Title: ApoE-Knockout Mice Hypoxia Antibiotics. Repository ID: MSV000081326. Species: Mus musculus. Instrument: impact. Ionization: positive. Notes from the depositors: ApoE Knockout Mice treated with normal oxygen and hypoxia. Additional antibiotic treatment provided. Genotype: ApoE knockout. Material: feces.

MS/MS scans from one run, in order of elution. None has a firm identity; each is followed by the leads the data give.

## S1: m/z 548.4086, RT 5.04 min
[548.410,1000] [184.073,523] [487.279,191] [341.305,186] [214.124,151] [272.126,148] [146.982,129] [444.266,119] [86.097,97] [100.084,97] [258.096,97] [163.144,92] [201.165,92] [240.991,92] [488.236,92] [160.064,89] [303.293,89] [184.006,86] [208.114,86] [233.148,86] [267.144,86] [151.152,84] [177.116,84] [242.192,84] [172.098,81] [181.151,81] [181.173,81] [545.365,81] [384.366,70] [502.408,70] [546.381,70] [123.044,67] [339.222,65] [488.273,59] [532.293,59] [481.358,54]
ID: By mass alone: 123.044 C7H7O2+, 86.097 C5H12N+. Formula: undetermined. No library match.

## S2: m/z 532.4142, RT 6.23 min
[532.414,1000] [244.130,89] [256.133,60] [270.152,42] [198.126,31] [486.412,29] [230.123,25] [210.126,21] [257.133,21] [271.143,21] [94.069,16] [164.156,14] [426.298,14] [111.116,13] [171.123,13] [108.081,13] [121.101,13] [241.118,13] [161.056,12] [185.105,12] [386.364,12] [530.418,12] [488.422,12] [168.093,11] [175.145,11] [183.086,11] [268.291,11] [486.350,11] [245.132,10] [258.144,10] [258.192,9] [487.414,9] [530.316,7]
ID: Losses from the precursor: CO2 to 488.422. By mass alone: 171.123 C7H15N4O+, 121.101 C9H13+, 111.116 C8H15+, 108.081 C7H10N+. Formula: undetermined. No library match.

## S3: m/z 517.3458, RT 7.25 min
[307.109,1000] [C16H20O4P+] [363.169,634] [C20H28O4P+] [251.046,309] [C12H12O4P+] [419.237,194] [364.173,165] [514.385,87] [251.974,80] [147.118,78] [135.117,76] [C10H15+] [437.242,76] [362.266,73] [429.292,73] [177.055,71] [349.133,71] [424.228,71] [145.024,69] [252.034,69] [265.272,69] [459.334,69] [515.518,62] [308.112,60] [365.179,60] [514.514,55] [420.227,48]
ID: Ion C31H50O4P+, likely [M+H]+ of C31H49O4P; structure open. Estimated probability 0.90.
Possible structures for C31H49O4P [M+H]+ (probability): 14% CC(C)OP(=O)(Oc1ccc(C(C)(C)C)cc1C(C)(C)C)Oc1ccc(C(C)(C)C)cc1C(C)(C)C (in silico) | 6% CCCOP(=O)(Oc1ccc(C(C)(C)C)cc1C(C)(C)C)Oc1ccc(C(C)(C)C)cc1C(C)(C)C (in silico) | 80% other
